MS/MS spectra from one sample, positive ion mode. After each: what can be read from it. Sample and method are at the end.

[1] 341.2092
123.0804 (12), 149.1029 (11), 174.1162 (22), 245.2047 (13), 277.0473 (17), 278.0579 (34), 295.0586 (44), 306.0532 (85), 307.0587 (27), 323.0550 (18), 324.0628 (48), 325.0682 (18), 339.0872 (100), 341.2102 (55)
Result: Best ion formula, uncertain: C20H30NaO3+. This ion alone may not settle the call. Much of the strong signal is not assigned to this ion. tR 4.0 min.

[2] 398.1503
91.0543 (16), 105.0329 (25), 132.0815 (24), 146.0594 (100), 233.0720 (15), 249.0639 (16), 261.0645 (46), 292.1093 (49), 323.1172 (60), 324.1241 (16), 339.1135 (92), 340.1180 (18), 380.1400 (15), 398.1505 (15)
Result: [M+H]+ of C24H19N3O3; best candidate, uncertain: benzomalvin E, CN1C(=O)c2ccccc2-n2c(nc3ccccc3c2=O)C1C(O)c1ccccc1. tR 4.0 min.
Ranked candidates for C24H19N3O3 [M+H]+: benzomalvin E, CN1C(=O)c2ccccc2-n2c(nc3ccccc3c2=O)C1C(O)c1ccccc1 (0.69); none of these (0.31)
Peaks: m/z 398.1505 C24H20N3O3+ precursor; m/z 380.1400 C24H18N3O2+ (loss of H2O); m/z 339.1135 C22H15N2O2+ (loss of C2H5NO); m/z 292.1093 C17H14N3O2+ (loss of C7H6O); m/z 233.0720 C15H9N2O+ (loss of C9H11NO2); m/z 146.0594 C9H8NO+; m/z 132.0815 C9H10N+; m/z 105.0329 C7H5O+; m/z 91.0543 C7H7+

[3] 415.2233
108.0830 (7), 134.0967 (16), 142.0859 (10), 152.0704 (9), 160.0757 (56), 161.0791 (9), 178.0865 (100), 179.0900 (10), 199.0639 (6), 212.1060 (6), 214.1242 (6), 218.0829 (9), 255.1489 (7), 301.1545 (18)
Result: Likely formula C23H30N2O5 ([M+H]+, ion C23H31N2O5+). tR 4.1 min.
Peaks: m/z 301.1545 C17H21N2O3+ (loss of C6H10O2); m/z 255.1489 C16H19N2O+ (loss of C7H12O4); m/z 178.0865 C10H12NO2+; m/z 160.0757 C10H10NO+; m/z 152.0704 C8H10NO2+; m/z 142.0859 C7H12NO2+; m/z 134.0967 C9H12N+

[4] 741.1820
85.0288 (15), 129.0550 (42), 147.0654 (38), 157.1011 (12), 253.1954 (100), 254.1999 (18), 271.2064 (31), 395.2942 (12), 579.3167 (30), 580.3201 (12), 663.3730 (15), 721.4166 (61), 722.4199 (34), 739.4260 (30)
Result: By mass alone: 157.1011 C12H13+, 129.0550 C6H9O3+, 85.0288 C4H5O2+. Formula: undetermined. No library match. tR 4.1 min.

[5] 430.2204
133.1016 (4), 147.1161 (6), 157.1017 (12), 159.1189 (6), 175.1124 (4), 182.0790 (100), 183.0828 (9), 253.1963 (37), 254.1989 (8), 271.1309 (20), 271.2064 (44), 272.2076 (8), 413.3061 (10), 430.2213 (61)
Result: Best ion formula, uncertain: C22H33NNaO6+. A better scan would help confirm this. tR 4.1 min.
Peaks: m/z 430.2213 C22H33NNaO6+ precursor; m/z 271.2064 C19H27O+ (loss of C3H6NNaO5); m/z 271.1309 C15H20NaO3+ (loss of C7H13NO3); m/z 253.1963 C19H25+ (loss of C3H8NNaO6); m/z 182.0790 C7H13NNaO3+; m/z 175.1124 C12H15O+; m/z 157.1017 C12H13+; m/z 133.1016 C10H13+

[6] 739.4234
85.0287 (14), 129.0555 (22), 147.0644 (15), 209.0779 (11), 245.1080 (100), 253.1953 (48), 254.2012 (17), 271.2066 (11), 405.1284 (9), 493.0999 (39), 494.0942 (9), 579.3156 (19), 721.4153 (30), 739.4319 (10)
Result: Precursor loses H2O to 721.4153. By mass alone: 129.0555 C6H9O3+, 85.0287 C4H5O2+. Formula: undetermined. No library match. tR 4.1 min.

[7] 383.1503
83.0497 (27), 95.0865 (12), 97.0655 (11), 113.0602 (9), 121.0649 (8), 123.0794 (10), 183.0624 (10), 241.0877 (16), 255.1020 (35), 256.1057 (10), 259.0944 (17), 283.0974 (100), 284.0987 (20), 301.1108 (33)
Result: Best ion formula, uncertain: C22H23O6+. tR 4.2 min.
Peaks: m/z 283.0974 C17H15O4+ (loss of C5H8O2); m/z 255.1020 C16H15O3+ (loss of C6H8O3); m/z 121.0649 C8H9O+; m/z 113.0602 C6H9O2+; m/z 97.0655 C6H9O+; m/z 95.0865 C7H11+; m/z 83.0497 C5H7O+

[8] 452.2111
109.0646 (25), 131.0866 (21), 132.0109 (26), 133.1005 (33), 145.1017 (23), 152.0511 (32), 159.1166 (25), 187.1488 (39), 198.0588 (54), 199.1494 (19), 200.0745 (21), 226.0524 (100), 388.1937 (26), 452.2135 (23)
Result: By mass alone: 159.1166 C12H15+, 145.1017 C11H13+. Formula: undetermined. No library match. tR 4.2 min.

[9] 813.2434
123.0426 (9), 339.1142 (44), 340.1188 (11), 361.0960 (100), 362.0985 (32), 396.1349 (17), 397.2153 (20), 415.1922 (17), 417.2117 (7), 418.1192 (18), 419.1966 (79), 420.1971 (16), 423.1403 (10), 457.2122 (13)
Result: Likely CN1C(=O)c2ccccc2-n2c(nc3ccccc3c2=O)C12OC2c1ccccc1 (C24H17N3O3, [2M+Na]+). Likely class: Pyrimidodiazepines. This ion alone may not settle the call. tR 4.3 min.
Peaks: m/z 418.1192 C26H16N3O3+; m/z 396.1349 C24H18N3O3+; m/z 361.0960 C22H14N2NaO2+

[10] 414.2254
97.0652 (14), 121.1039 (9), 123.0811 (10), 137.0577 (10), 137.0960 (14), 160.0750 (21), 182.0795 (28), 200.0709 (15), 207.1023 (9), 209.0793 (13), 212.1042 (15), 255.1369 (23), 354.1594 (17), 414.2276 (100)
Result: Likely formula C22H33NO5 ([M+Na]+, ion C22H33NNaO5+). A better scan would help confirm this. tR 4.3 min.
Peaks: m/z 414.2276 C22H33NNaO5+ precursor; m/z 255.1369 C15H20NaO2+ (loss of C7H13NO3); m/z 212.1042 C12H15NNaO+; m/z 209.0793 C9H14NaO4+; m/z 207.1023 C12H15O3+; m/z 200.0709 C12H10NO2+; m/z 182.0795 C7H13NNaO3+; m/z 137.0960 C9H13O+; m/z 137.0577 C6H10NaO2+; m/z 123.0811 C8H11O+; m/z 97.0652 C6H9O+

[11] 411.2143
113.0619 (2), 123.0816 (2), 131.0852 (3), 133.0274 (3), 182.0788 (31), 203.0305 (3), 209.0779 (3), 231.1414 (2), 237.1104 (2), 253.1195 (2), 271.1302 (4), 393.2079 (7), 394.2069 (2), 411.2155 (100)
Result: Composition C23H32NaO5+; not identified further. This ion alone may not settle the call. tR 4.4 min.

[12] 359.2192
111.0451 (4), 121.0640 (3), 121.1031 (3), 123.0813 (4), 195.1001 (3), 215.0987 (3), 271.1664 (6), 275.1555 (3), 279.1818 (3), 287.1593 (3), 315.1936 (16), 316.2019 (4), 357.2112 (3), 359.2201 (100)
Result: By mass alone: 123.0813 C8H11O+. Formula: undetermined. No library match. tR 4.5 min.

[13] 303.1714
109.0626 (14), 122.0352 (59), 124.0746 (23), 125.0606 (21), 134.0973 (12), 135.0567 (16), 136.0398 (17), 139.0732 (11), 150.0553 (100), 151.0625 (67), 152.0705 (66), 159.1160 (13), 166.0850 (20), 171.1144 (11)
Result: Best ion formula, uncertain: C17H23N2O3+. tR 4.5 min.
Peaks: m/z 152.0705 C8H10NO2+ (loss of C9H13NO); m/z 151.0625 C8H9NO2+•; m/z 150.0553 C8H8NO2+ (loss of C9H15NO); m/z 136.0398 C7H6NO2+ (loss of C10H17NO); m/z 134.0973 C9H12N+ (loss of C8H11NO3); m/z 125.0606 C7H9O2+ (loss of C10H14N2O)

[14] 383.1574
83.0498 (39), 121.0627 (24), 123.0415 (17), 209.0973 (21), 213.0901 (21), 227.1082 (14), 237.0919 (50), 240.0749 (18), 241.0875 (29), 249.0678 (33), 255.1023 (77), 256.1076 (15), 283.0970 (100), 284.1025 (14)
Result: By mass alone: 83.0498 C5H7O+. Formula: undetermined. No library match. tR 4.6 min.

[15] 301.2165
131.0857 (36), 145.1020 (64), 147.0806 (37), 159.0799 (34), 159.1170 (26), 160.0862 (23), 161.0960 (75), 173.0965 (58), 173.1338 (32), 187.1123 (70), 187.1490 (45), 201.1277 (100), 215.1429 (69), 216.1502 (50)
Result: Likely formula C20H28O2 ([M+H]+, ion C20H29O2+). tR 4.7 min.
Peaks: m/z 215.1429 C15H19O+ (loss of C5H10O); m/z 201.1277 C14H17O+ (loss of C6H12O); m/z 187.1490 C14H19+ (loss of C6H10O2); m/z 187.1123 C13H15O+ (loss of C7H14O); m/z 173.1338 C13H17+ (loss of C7H12O2); m/z 173.0965 C12H13O+ (loss of C8H16O); m/z 161.0960 C11H13O+ (loss of C9H16O); m/z 159.1170 C12H15+ (loss of C8H14O2); m/z 159.0799 C11H11O+ (loss of C9H18O); m/z 147.0806 C10H11O+ (loss of C10H18O); m/z 145.1020 C11H13+ (loss of C9H16O2); m/z 131.0857 C10H11+ (loss of C10H18O2)

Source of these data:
Sample origin: Paecilomyces inflatus
MS platform: impact HD
Preparation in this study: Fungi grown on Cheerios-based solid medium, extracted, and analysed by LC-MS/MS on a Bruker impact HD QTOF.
Material: fungal culture extract
Medium: Cheerios-based medium
Study: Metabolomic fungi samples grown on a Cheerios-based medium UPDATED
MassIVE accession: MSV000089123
